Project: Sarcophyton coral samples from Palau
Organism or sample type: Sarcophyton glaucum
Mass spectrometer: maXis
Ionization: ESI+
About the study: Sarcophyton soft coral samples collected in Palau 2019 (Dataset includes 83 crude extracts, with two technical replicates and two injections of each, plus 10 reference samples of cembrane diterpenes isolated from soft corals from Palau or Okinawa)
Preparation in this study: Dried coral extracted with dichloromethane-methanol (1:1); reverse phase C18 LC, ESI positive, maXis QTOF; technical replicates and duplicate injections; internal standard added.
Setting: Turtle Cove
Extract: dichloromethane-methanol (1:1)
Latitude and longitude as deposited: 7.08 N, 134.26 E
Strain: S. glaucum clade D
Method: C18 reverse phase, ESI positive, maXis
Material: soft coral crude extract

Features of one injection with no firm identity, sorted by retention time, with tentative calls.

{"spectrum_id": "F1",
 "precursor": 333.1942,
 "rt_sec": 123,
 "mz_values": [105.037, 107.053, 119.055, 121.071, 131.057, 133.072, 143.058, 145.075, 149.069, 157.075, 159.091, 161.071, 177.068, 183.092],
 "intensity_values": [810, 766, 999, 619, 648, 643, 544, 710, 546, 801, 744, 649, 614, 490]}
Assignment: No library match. No confident formula.

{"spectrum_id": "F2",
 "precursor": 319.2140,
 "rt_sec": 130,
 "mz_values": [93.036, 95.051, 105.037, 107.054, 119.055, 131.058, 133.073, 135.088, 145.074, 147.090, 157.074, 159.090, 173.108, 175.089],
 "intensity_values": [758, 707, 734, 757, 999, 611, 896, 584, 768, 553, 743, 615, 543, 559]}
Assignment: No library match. No confident formula.

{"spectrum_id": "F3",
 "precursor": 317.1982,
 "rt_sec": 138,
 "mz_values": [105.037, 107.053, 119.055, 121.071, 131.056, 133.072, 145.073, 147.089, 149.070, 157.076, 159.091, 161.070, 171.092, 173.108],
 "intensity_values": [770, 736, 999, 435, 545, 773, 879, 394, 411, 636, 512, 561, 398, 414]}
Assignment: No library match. No confident formula. Low-mass fragments fit 157.076 C10H9N2+.

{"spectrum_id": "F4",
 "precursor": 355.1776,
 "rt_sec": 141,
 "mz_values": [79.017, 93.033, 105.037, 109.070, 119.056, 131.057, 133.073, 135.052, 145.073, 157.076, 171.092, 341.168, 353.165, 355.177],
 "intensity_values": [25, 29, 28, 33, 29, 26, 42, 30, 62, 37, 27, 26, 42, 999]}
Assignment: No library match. No confident formula. Low-mass fragments fit 157.076 C10H9N2+, 93.033 C6H5O+.

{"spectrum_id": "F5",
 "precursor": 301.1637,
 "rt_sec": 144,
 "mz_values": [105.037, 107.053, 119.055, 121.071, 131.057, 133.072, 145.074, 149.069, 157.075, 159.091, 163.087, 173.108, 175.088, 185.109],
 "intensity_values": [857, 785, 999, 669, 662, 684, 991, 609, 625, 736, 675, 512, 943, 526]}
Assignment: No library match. No confident formula.

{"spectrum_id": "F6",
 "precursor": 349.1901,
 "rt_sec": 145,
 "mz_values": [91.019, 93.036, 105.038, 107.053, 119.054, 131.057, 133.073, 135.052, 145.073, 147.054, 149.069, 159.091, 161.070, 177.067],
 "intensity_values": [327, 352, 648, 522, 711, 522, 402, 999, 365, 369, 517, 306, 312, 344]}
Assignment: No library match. No confident formula. Low-mass fragments fit 161.070 C9H9N2O+.

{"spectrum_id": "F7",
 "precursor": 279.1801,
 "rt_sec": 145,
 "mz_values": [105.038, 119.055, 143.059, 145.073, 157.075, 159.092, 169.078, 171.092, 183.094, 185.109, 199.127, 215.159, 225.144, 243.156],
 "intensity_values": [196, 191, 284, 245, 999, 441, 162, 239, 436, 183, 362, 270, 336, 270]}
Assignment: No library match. No confident formula.

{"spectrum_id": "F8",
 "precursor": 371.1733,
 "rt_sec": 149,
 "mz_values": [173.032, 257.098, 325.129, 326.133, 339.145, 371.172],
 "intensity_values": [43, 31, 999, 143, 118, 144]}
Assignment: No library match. Candidate ion formulas, none certain: C19H23N4O4+ (58% of fragment height).
